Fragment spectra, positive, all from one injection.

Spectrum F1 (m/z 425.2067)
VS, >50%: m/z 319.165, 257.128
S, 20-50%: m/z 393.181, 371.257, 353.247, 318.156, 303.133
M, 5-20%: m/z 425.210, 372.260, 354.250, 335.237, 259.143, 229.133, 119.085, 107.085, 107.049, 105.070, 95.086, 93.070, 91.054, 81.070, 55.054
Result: Likely formula C24H28N2O5 ([M+H]+, ion C24H29N2O5+). Retention 5.9 min.
Annotated peaks: 425.210: C24H29N2O5+ (precursor) | 393.181: C23H25N2O4+ loss of CH4O | 319.165: C17H23N2O4+ loss of C7H6O | 318.156: C17H22N2O4+• | 303.133: C16H19N2O4+ loss of C8H10O | 259.143: C15H19N2O2+ loss of C9H10O3 | 257.128: C15H17N2O2+ loss of C9H12O3 | 229.133: C14H17N2O+ loss of C10H12O4 | 119.085: C9H11+ | 107.085: C8H11+ | 107.049: C7H7O+ | 105.070: C8H9+ | 95.086: C7H11+ | 93.070: C7H9+ | 91.054: C7H7+ | 81.070: C6H9+ | 55.054: C4H7+

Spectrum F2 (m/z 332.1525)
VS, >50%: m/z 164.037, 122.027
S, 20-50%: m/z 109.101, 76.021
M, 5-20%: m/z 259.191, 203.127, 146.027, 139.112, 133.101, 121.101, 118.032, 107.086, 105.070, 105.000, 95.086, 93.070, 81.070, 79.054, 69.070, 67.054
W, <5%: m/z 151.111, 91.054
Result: Likely formula C15H25NO5S ([M+H]+, ion C15H26NO5S+). Class: Carboxylic acids and derivatives. Retention 5.6 min.
Annotated peaks: 203.127: C10H19O4+ loss of C5H7NOS | 164.037: C5H10NO3S+ loss of C10H16O2 | 151.111: C10H15O+ loss of C5H11NO4S | 146.027: C5H8NO2S+ loss of C10H18O3 | 139.112: C9H15O+ loss of C6H11NO4S | 133.101: C10H13+ loss of C5H13NO5S | 122.027: C3H8NO2S+ | 121.101: C9H13+ | 118.032: C4H8NOS+ | 109.101: C8H13+ | 107.086: C8H11+ | 105.070: C8H9+ | 105.000: C3H5O2S+ | 95.086: C7H11+ | 93.070: C7H9+ | 91.054: C7H7+ | 81.070: C6H9+ | 79.054: C6H7+ | 76.021: C2H6NS+ | 69.070: C5H9+ | 67.054: C5H7+

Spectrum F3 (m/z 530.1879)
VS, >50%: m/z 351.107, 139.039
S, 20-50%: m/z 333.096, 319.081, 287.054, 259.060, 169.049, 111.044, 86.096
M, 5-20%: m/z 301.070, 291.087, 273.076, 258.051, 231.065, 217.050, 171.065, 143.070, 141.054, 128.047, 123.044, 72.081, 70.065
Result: Ranked ion formulas (unconfirmed): C23H32NO13+, score 0.70. Assuming C23H32NO13+: fragments: 351.107 C17H19O8+, 333.096 C17H17O7+, 319.081 C16H15O7+, 291.087 C15H15O6+, 287.054 C15H11O6+, 273.076 C15H13O5+, 259.060 C14H11O5+, 231.065 C13H11O4+, 217.050 C12H9O4+, 171.065 C8H11O4+, 169.049 C8H9O4+, 143.070 C7H11O3+, 141.054 C7H9O3+, 139.039 C7H7O3+, 123.044 C7H7O2+, 111.044 C6H7O2+. Retention 4.3 min.

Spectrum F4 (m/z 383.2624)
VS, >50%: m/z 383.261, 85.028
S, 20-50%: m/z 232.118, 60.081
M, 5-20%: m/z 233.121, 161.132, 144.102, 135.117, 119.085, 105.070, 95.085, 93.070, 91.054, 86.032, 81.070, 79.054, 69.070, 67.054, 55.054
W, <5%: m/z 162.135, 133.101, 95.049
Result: Tentatively the lipid CAR 14:3;O (C21H35NO5, [M+H]+). The selected precursor is its M+1 isotope peak. Retention 5.9 min.

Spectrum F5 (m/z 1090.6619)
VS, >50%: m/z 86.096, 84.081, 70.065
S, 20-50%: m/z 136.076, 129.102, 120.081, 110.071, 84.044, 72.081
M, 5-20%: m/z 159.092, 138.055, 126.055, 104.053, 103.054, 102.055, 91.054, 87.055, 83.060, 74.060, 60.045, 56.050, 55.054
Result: Likely formula C25H48N2O8S ([2M+NH4]+, ion C50H100N5O16S2+). This ion alone may not settle the call. Retention 5.2 min.
Annotated peaks: 159.092: C10H11N2+ | 138.055: C7H8NO2+ | 136.076: C8H10NO+ | 129.102: C6H13N2O+ | 126.055: C6H8NO2+ | 120.081: C8H10N+ | 110.071: C5H8N3+ | 104.053: C4H10NS+ | 103.054: C8H7+ | 102.055: C4H8NO2+ | 91.054: C7H7+ | 87.055: C3H7N2O+ | 86.096: C5H12N+ | 84.081: C5H10N+ | 84.044: C4H6NO+ | 83.060: C4H7N2+ | 74.060: C3H8NO+ | 72.081: C4H10N+ | 70.065: C4H8N+ | 60.045: C2H6NO+ | 56.050: C3H6N+ | 55.054: C4H7+

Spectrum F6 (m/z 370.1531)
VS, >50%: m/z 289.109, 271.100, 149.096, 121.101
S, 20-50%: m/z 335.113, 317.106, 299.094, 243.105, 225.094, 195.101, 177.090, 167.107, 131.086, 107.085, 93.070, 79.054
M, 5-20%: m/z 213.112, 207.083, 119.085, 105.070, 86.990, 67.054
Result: Low-mass fragments fit 149.096 C10H13O+, 131.086 C10H11+, 121.101 C9H13+, 119.085 C9H11+, 107.085 C8H11+, 105.070 C8H9+, 93.070 C7H9+, 79.054 C6H7+, 67.054 C5H7+. Ranked ion formulas (unconfirmed): C14H28NO8S+, score 0.25. Retention 4.2 min.

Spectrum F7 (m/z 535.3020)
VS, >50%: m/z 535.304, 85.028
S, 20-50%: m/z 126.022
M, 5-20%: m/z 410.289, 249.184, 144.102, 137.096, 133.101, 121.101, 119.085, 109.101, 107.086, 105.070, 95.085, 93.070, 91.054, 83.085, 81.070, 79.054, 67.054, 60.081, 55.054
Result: Likely formula C25H46N2O8S ([M+H]+, ion C25H47N2O8S+). Retention 5.3 min.
Annotated peaks: 535.304: C25H47N2O8S+ (precursor) | 410.289: C23H40NO5+ loss of C2H7NO3S | 249.184: C16H25O2+ | 144.102: C7H14NO2+ | 137.096: C9H13O+ | 133.101: C10H13+ | 126.022: C2H8NO3S+ | 121.101: C9H13+ | 119.085: C9H11+ | 109.101: C8H13+ | 107.086: C8H11+ | 105.070: C8H9+ | 95.085: C7H11+ | 93.070: C7H9+ | 91.054: C7H7+ | 85.028: C4H5O2+ | 83.085: C6H11+ | 81.070: C6H9+ | 79.054: C6H7+ | 67.054: C5H7+ | 60.081: C3H10N+ | 55.054: C4H7+
Structure candidates for C25H46N2O8S [M+H]+, most likely first: C[N+](C)(C)CC(CC(=O)[O-])OC(=O)CCCCCCCC=CCCCCCC(=O)NCCS(=O)(=O)O (in silico): 0.18 | something else: 0.82

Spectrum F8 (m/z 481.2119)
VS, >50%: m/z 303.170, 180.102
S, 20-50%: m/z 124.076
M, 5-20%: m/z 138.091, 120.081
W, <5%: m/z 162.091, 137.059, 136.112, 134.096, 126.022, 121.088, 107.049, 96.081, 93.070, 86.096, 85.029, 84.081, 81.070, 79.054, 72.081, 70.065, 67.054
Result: Low-mass fragments fit 138.091 C8H12NO+, 124.076 C7H10NO+, 120.081 C8H10N+. Ranked ion formulas (unconfirmed): C30H29N2O4+, score 0.50. Retention 4.4 min.

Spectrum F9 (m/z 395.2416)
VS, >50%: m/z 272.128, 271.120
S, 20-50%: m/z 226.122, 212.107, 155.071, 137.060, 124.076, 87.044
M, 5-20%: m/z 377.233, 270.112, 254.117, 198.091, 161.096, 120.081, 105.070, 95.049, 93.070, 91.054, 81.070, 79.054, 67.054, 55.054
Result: Low-mass fragments fit 155.071 C8H11O3+, 124.076 C7H10NO+, 120.081 C8H10N+, 105.070 C8H9+, 95.049 C6H7O+, 93.070 C7H9+, 91.054 C7H7+, 87.044 C4H7O2+, 81.070 C6H9+, 79.054 C6H7+, 67.054 C5H7+, 55.054 C4H7+. Retention 5.5 min.

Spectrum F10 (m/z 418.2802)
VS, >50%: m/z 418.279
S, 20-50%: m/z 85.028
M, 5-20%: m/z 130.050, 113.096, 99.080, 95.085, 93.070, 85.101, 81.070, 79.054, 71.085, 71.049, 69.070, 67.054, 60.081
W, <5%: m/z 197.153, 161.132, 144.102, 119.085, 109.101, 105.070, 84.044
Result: Tentatively the lipid CAR 14:1;O3 (C21H39NO7, [M+H]+). Retention 4.7 min.
Annotated peaks: 418.279: C21H40NO7+ (precursor) | 197.153: C12H21O2+ | 161.132: C12H17+ | 144.102: C7H14NO2+ | 130.050: C5H8NO3+ | 119.085: C9H11+ | 113.096: C7H13O+ | 109.101: C8H13+ | 105.070: C8H9+ | 99.080: C6H11O+ | 95.085: C7H11+ | 93.070: C7H9+ | 85.101: C6H13+ | 85.028: C4H5O2+ | 84.044: C4H6NO+ | 81.070: C6H9+ | 79.054: C6H7+ | 71.085: C5H11+ | 71.049: C4H7O+ | 69.070: C5H9+ | 67.054: C5H7+ | 60.081: C3H10N+

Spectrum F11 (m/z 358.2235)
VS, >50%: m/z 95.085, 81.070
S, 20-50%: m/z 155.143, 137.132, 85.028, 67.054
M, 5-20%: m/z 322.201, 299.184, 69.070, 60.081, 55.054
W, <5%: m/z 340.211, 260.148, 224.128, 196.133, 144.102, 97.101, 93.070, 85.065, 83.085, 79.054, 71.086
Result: Composition C18H32NO6+; not identified further. A better scan would help confirm this. Retention 5.5 min.
Annotated peaks: 322.201: C18H28NO4+ loss of 2 H2O | 299.184: C16H27O5+ loss of C2H5NO | 224.128: C12H18NO3+ loss of C6H14O3 | 155.143: C10H19O+ | 144.102: C7H14NO2+ | 137.132: C10H17+ | 95.085: C7H11+ | 85.028: C4H5O2+ | 83.085: C6H11+ | 81.070: C6H9+ | 79.054: C6H7+ | 69.070: C5H9+ | 67.054: C5H7+ | 60.081: C3H10N+ | 55.054: C4H7+

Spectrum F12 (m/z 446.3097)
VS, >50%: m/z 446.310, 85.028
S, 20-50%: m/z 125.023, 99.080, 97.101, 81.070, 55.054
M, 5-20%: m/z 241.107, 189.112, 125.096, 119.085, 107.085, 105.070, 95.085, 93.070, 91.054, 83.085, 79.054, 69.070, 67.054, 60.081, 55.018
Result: Low-mass fragments fit 125.096 C8H13O+, 125.023 C6H5O3+, 119.085 C9H11+, 107.085 C8H11+, 105.070 C8H9+, 99.080 C6H11O+, 97.101 C7H13+, 95.085 C7H11+, 93.070 C7H9+, 91.054 C7H7+, 85.028 C4H5O2+, 83.085 C6H11+, 81.070 C6H9+, 79.054 C6H7+, 69.070 C5H9+, 67.054 C5H7+, 60.081 C3H10N+, 55.054 C4H7+, 55.018 C3H3O+. Ranked ion formulas (unconfirmed): C23H44NO7+, score 0.34. Retention 5.4 min.

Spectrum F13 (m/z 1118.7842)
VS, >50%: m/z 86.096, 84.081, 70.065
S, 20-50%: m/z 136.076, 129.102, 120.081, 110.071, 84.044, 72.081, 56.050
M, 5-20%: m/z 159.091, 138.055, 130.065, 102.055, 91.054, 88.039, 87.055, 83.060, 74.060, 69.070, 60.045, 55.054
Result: Low-mass fragments fit 159.091 C10H11N2+, 138.055 C7H8NO2+, 136.076 C8H10NO+, 130.065 C9H8N+, 129.102 C6H13N2O+, 120.081 C8H10N+, 110.071 C5H8N3+, 102.055 C4H8NO2+, 91.054 C7H7+, 88.039 C3H6NO2+, 87.055 C3H7N2O+, 86.096 C5H12N+, 84.081 C5H10N+, 84.044 C4H6NO+, 83.060 C4H7N2+, 74.060 C3H8NO+, 72.081 C4H10N+, 70.065 C4H8N+, 69.070 C5H9+, 60.045 C2H6NO+, 56.050 C3H6N+, 55.054 C4H7+. Retention 5.2 min.

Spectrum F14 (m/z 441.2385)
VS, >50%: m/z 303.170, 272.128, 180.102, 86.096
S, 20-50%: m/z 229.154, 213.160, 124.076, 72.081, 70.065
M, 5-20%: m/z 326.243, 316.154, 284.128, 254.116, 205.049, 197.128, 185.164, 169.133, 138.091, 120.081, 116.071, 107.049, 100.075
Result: Ranked ion formulas (unconfirmed): C25H33N2O5+, score 0.68. Assuming C25H33N2O5+: fragment formulas: 316.154 C18H22NO4+, 303.170 C17H23N2O3+, 284.128 C17H18NO3+, 272.128 C16H18NO3+, 254.116 C16H16NO2+, 229.154 C11H21N2O3+, 213.160 C11H21N2O2+, 205.049 C11H9O4+, 197.128 C10H17N2O2+, 185.164 C10H21N2O+, 180.102 C10H14NO2+, 169.133 C9H17N2O+, 138.091 C8H12NO+, 124.076 C7H10NO+, 120.081 C8H10N+, 116.071 C5H10NO2+, 107.049 C7H7O+, 100.075 C5H10NO+, 86.096 C5H12N+, 72.081 C4H10N+, 70.065 C4H8N+. Retention 4.5 min.

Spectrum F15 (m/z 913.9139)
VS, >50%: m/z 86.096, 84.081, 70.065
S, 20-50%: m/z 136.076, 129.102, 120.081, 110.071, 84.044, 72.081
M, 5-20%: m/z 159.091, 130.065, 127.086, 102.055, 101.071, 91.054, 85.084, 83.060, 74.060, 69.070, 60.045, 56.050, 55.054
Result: Low-mass fragments fit 159.091 C10H11N2+, 136.076 C8H10NO+, 130.065 C9H8N+, 129.102 C6H13N2O+, 127.086 C6H11N2O+, 120.081 C8H10N+, 110.071 C5H8N3+, 102.055 C4H8NO2+, 101.071 C4H9N2O+, 91.054 C7H7+, 86.096 C5H12N+, 84.081 C5H10N+, 84.044 C4H6NO+, 83.060 C4H7N2+, 74.060 C3H8NO+, 72.081 C4H10N+, 70.065 C4H8N+, 69.070 C5H9+, 60.045 C2H6NO+, 56.050 C3H6N+, 55.054 C4H7+. Retention 5.0 min.

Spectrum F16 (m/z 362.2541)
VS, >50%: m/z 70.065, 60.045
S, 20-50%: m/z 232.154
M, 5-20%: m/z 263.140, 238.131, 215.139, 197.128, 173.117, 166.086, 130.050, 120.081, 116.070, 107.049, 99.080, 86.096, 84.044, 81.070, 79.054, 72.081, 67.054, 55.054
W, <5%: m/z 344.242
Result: Ranked ion formulas (unconfirmed): C18H36NO6+, score 0.90. The first would be C18H35NO6 as [M+H]+. Assuming C18H36NO6+: fragment formulas: 344.242 C18H34NO5+, 232.154 C11H22NO4+, 173.117 C9H17O3+, 166.086 C9H12NO2+, 130.050 C5H8NO3+, 120.081 C8H10N+, 116.070 C5H10NO2+, 107.049 C7H7O+, 99.080 C6H11O+, 86.096 C5H12N+, 84.044 C4H6NO+, 81.070 C6H9+, 79.054 C6H7+, 72.081 C4H10N+, 70.065 C4H8N+, 67.054 C5H7+, 60.045 C2H6NO+, 55.054 C4H7+. Retention 4.1 min.

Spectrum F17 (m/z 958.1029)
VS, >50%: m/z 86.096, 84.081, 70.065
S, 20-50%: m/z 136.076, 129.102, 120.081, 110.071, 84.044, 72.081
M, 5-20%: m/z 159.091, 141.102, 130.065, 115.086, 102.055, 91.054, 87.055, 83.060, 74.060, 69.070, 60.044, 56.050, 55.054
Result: Low-mass fragments fit 141.102 C7H13N2O+, 136.076 C8H10NO+, 130.065 C9H8N+, 129.102 C6H13N2O+, 120.081 C8H10N+, 115.086 C5H11N2O+, 110.071 C5H8N3+, 102.055 C4H8NO2+, 91.054 C7H7+, 87.055 C3H7N2O+, 86.096 C5H12N+, 84.081 C5H10N+, 84.044 C4H6NO+, 83.060 C4H7N2+, 74.060 C3H8NO+, 72.081 C4H10N+, 70.065 C4H8N+, 69.070 C5H9+, 60.044 C2H6NO+, 56.050 C3H6N+, 55.054 C4H7+. Retention 5.1 min.

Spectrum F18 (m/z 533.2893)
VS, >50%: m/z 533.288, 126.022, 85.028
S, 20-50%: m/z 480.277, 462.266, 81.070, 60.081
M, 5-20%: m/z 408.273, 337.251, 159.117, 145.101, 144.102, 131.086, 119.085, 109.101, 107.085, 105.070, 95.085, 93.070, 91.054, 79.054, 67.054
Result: Low-mass fragments fit 159.117 C12H15+, 145.101 C11H13+, 144.102 C7H14NO2+, 131.086 C10H11+, 119.085 C9H11+, 109.101 C8H13+, 107.085 C8H11+, 105.070 C8H9+, 95.085 C7H11+, 93.070 C7H9+, 91.054 C7H7+, 85.028 C4H5O2+, 81.070 C6H9+, 79.054 C6H7+, 67.054 C5H7+, 60.081 C3H10N+. Ranked ion formulas (unconfirmed): C25H45N2O8S+, score 0.20. Retention 5.2 min.

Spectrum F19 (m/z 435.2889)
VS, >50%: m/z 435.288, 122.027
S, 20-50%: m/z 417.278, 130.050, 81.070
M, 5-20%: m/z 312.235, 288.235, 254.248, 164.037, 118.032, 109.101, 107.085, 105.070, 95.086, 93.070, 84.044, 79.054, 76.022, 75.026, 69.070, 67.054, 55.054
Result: Neutral losses: H2O to 417.278. Low-mass fragments fit 130.050 C5H8NO3+, 109.101 C8H13+, 107.085 C8H11+, 105.070 C8H9+, 95.086 C7H11+, 93.070 C7H9+, 84.044 C4H6NO+, 81.070 C6H9+, 79.054 C6H7+, 69.070 C5H9+, 67.054 C5H7+, 55.054 C4H7+. Ranked ion formulas (unconfirmed): C21H43N2O5S+, score 0.35. Retention 4.7 min.

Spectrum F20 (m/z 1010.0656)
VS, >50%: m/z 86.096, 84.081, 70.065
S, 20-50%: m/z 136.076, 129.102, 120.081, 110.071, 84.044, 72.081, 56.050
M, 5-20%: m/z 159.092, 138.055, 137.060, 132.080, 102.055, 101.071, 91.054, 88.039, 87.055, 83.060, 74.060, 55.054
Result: Low-mass fragments fit 159.092 C10H11N2+, 138.055 C7H8NO2+, 136.076 C8H10NO+, 132.080 C9H10N+, 129.102 C6H13N2O+, 120.081 C8H10N+, 110.071 C5H8N3+, 102.055 C4H8NO2+, 101.071 C4H9N2O+, 91.054 C7H7+, 88.039 C3H6NO2+, 87.055 C3H7N2O+, 86.096 C5H12N+, 84.081 C5H10N+, 84.044 C4H6NO+, 83.060 C4H7N2+, 74.060 C3H8NO+, 72.081 C4H10N+, 70.065 C4H8N+, 56.050 C3H6N+, 55.054 C4H7+. Retention 5.4 min.

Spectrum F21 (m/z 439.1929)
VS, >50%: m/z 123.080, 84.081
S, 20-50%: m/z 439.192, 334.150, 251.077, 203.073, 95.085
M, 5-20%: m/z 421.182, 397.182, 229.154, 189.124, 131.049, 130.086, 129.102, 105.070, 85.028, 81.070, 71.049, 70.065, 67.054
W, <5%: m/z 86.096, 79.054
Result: Ranked ion formulas (unconfirmed): C17H31N2O11+, score 0.71. The first would be C17H30N2O11 as [M+H]+. Assuming C17H31N2O11+: fragment formulas: 421.182 C17H29N2O10+, 397.182 C15H29N2O10+, 334.150 C14H24NO8+, 251.077 C9H15O8+, 229.154 C11H21N2O3+, 189.124 C8H17N2O3+, 131.049 C9H7O+, 130.086 C6H12NO2+, 129.102 C6H13N2O+, 123.080 C8H11O+, 105.070 C8H9+, 95.085 C7H11+, 86.096 C5H12N+, 85.028 C4H5O2+, 84.081 C5H10N+, 81.070 C6H9+, 79.054 C6H7+, 71.049 C4H7O+, 70.065 C4H8N+, 67.054 C5H7+. Retention 4.4 min.

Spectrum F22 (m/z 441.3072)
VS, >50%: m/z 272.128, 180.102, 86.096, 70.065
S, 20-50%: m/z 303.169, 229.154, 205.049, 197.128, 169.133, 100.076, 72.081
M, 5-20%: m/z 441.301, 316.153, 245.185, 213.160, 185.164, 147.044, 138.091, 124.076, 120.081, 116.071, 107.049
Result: Likely formula C22H40N4O5 ([M+H]+, ion C22H41N4O5+). Class: Polypeptides. A better scan would help confirm this. Retention 4.4 min.
Annotated peaks: 245.185: C12H25N2O3+ loss of C10H16N2O2 | 229.154: C11H21N2O3+ | 213.160: C11H21N2O2+ | 205.049: C11H9O4+ | 197.128: C10H17N2O2+ | 185.164: C10H21N2O+ | 180.102: C10H14NO2+ | 169.133: C9H17N2O+ | 147.044: C9H7O2+ | 138.091: C8H12NO+ | 124.076: C7H10NO+ | 120.081: C8H10N+ | 116.071: C5H10NO2+ | 107.049: C7H7O+ | 100.076: C5H10NO+ | 86.096: C5H12N+ | 72.081: C4H10N+ | 70.065: C4H8N+

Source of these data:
Source: Mus musculus
MS platform: Q Exactive
Project: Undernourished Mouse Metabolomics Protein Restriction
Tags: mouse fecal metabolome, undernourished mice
